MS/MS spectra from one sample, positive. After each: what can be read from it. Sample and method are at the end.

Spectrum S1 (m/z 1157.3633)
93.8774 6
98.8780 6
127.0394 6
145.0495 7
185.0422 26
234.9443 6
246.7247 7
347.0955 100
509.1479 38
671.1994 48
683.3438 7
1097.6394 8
Low-mass fragments fit 145.0495 C6H9O4+, 127.0394 C6H7O3+. Formula: undetermined. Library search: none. Retention 0.5 min.

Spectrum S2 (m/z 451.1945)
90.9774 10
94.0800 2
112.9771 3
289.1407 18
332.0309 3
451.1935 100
Best ion formula, uncertain: C21H32NaO9+. Retention 2.5 min.

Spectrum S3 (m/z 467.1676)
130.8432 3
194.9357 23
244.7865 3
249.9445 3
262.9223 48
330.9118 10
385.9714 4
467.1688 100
Best ion formula, uncertain: C21H32KO9+. This ion alone may not settle the call. Retention 3.6 min.

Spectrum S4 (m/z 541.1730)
185.0422 10 C6H10NaO5+
217.0685 28 C7H14NaO6+
347.0949 13 C12H20NaO10+
379.1211 49 C13H24NaO11+
541.1744 100 precursor
Ion C19H34NaO16+, likely [M+Na]+ of C19H34O16; structure open. Likely class: Organooxygen compounds. Confidence 0.77. Retention 0.5 min.

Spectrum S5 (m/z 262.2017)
85.0654 49 C5H9O+
90.9772 100
107.0859 8 C8H11+
109.0652 8 C7H9O+
121.1017 4 C9H13+
123.0809 6 C8H11O+
149.0964 7 C10H13O+
167.1068 83 C10H15O2+
185.1175 19 C10H17O3+
199.1333 6 C11H19O3+
220.9354 6
Ion C13H28NO4+, likely [M+NH4]+ of C13H24O4; structure open. Confidence 0.86. Retention 3.5 min.

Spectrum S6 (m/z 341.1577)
87.8698 1
90.9774 3
109.9381 1
119.1250 1
201.0371 18 C6H10NaO6+
203.0527 19 C6H12NaO6+
251.0844 1
255.2814 1
339.1796 2
341.1573 100 precursor
Best ion formula, uncertain: C15H26NaO7+. Confidence 0.69. Retention 3.5 min.

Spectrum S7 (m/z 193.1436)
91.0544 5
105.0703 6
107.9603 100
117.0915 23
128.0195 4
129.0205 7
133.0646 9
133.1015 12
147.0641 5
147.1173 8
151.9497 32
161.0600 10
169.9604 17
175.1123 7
Best ion formula, uncertain: C9H21O4+. The call may need more than this one scan. Much of the strong signal is not assigned to this ion. Retention 3.1 min.

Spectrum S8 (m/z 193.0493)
81.0342 17 C5H5O+
83.0499 4
85.0291 10 C4H5O2+
91.0548 12 C7H7+
95.0498 8 C6H7O+
97.0290 100 C5H5O2+
109.0653 5 C7H9O+
111.0446 16 C6H7O2+
115.0394 15
119.0495 10 C8H7O+
121.0288 4 C7H5O2+
123.0443 8 C7H7O2+
127.0395 5 C6H7O3+
133.0498 7
135.0443 5 C8H7O2+
137.0601 6 C8H9O2+
139.0392 9 C7H7O3+
147.0442 11 C9H7O2+
165.0549 7 C9H9O3+
175.0394 5 C10H7O3+
193.0496 16 precursor
Best ion formula, uncertain: C10H9O4+. Confidence 0.85. Retention 0.3 min.

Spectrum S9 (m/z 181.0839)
111.9688 33
123.0420 100 C5H8NaO2+
129.9791 12
139.9633 8
157.9739 8
181.0837 59 precursor
Best ion formula, uncertain: C8H14NaO3+. Confidence 0.63. Retention 1.9 min.
Ranked candidates for C8H14O3 [M+Na]+: 1-hydroxypropyl 2-methylbut-2-enoate, CC=C(C)C(=O)OC(O)CC, p=33%; 1-hydroxypropyl 3-methylbut-2-enoate, CCC(O)OC(=O)C=C(C)C, p=17%; something else, p=50%

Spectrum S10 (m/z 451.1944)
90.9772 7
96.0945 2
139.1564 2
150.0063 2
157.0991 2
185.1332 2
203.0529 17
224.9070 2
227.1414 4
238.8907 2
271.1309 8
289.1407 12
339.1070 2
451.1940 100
Neutral losses: C6H10O5 to 289.1407, C6H12O6 to 271.1309. Formula candidates: C21H32NaO9+ (57% of fragment height). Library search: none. Retention 4.1 min.

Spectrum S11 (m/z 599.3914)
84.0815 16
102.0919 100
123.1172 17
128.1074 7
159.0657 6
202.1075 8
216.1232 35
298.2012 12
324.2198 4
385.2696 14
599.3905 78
Low-mass fragments fit 159.0657 C7H11O4+, 128.1074 C7H14NO+, 123.1172 C9H15+, 102.0919 C5H12NO+. Formula candidates: C31H55N2O9+ (78% of fragment height). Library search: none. Retention 3.6 min.

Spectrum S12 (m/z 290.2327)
85.0654 13 C5H9O+
90.9773 9
91.9809 4
99.0446 9 C5H7O2+
109.1018 18 C8H13+
123.0808 14 C8H11O+
125.0961 9 C8H13O+
127.1121 18 C8H15O+
133.1010 7 C10H13+
149.1337 4 C11H17+
151.1119 20 C10H15O+
153.0919 6 C9H13O2+
169.1236 4
173.1322 9 C13H17+
191.1434 20 C13H19O+
192.9116 5
209.1539 83 C13H21O2+
227.1644 100 C13H23O3+
248.9008 7
266.9122 5
290.2329 7 precursor
Best ion formula, uncertain: C15H32NO4+. Confidence 0.85. Retention 4.2 min.

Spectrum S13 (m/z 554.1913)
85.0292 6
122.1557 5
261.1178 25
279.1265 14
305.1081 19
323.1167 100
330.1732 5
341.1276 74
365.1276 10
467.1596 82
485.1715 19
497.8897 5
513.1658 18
Formula candidates: C22H38NO11P2+ (89% of fragment height). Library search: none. Retention 3.1 min.

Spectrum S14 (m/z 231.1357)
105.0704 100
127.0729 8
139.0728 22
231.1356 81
Tentatively 2-N-[(2-methylphenyl)methyl]-1,3,5-triazine-2,4,6-triamine, Cc1ccccc1CNc1nc(N)nc(N)n1 (C11H14N6, [M+H]+). Likely class: Benzene and substituted derivatives. Confidence 0.51. Retention 3.9 min.
Ranked candidates for C11H14N6 [M+H]+: 2-N-[(2-methylphenyl)methyl]-1,3,5-triazine-2,4,6-triamine, Cc1ccccc1CNc1nc(N)nc(N)n1, p=51%; 2-N-[(4-methylphenyl)methyl]-1,3,5-triazine-2,4,6-triamine, Cc1ccc(CNc2nc(N)nc(N)n2)cc1, p=4%; something else, p=45%

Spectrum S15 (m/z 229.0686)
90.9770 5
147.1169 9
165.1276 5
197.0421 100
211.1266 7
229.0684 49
Neutral losses: CH4O to 197.0421. Formula candidates: C14H13OS+ (48% of fragment height). Top candidate: [M+H]+ of C14H12OS. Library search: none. Retention 2.6 min.

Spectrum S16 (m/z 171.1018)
83.0862 29 C6H11+
88.9532 40
89.0716 5
93.0705 29 C7H9+
106.9637 7
107.0860 25 C8H11+
111.0809 100 C7H11O+
125.0964 66 C8H13O+
153.0911 21 C9H13O2+
171.1011 5 precursor
Ion C9H15O3+, likely [M+H]+ of C9H14O3; structure open. Confidence 0.86. Retention 3.3 min.

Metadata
Sample origin: Mus musculus
Mass spectrometer: Q Exactive
Study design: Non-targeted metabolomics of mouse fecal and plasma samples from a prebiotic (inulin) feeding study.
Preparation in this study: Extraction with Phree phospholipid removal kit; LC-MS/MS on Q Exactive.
Sample metadata: treatment: inulin prebiotic; extract: Phree phospholipid removal kit
Project: Plasma and Fecal Samples
